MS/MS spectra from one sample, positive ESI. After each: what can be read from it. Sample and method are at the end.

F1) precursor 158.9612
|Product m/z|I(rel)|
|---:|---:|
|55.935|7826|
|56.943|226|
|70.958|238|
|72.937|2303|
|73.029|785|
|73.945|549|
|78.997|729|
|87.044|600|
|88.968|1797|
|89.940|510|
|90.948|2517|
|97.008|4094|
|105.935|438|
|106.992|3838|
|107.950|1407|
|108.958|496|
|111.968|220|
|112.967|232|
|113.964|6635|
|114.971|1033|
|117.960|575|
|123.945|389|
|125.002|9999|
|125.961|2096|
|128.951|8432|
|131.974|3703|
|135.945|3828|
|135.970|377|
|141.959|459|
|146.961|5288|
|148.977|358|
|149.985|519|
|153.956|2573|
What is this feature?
Likely inorganic or metal-containing ion. Observed at 183 s.

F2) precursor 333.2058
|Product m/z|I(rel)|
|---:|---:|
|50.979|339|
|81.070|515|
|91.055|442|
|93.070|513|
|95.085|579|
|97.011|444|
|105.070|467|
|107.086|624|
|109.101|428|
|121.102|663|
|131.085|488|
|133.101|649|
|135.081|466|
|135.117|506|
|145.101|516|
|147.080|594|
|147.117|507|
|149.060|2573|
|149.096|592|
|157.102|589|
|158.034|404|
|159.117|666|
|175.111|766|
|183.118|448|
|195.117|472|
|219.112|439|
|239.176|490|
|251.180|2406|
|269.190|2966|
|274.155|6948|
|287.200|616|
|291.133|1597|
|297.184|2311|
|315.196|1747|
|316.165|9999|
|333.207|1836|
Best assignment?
Composition C20H29O4+; not identified further. Observed at 183 s.

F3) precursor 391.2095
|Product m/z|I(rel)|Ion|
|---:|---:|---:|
|57.070|442|C4H9+|
|71.086|1232|C5H11+|
|72.981|201||
|81.070|253||
|97.065|213||
|149.023|9999|C8H5O3+|
|150.026|221||
|167.034|1184|C8H7O4+|
|219.141|224||
|238.036|225||
|345.111|330||
|363.123|1091||
|391.209|3991|C20H32NaO6+ (precursor)|
Identity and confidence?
Ion C20H32NaO6+, likely [M+Na]+ of C20H32O6; structure open. This ion alone may not settle the call. Observed at 182 s.

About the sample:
Source: Mus musculus
MS platform: Q Exactive
Preparation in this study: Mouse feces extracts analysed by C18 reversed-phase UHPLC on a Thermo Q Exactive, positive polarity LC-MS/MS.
This injection: genotype: Fpr1 knockout; material: feces; medium: high-fat diet
Project: SEED - Fpr1
MassIVE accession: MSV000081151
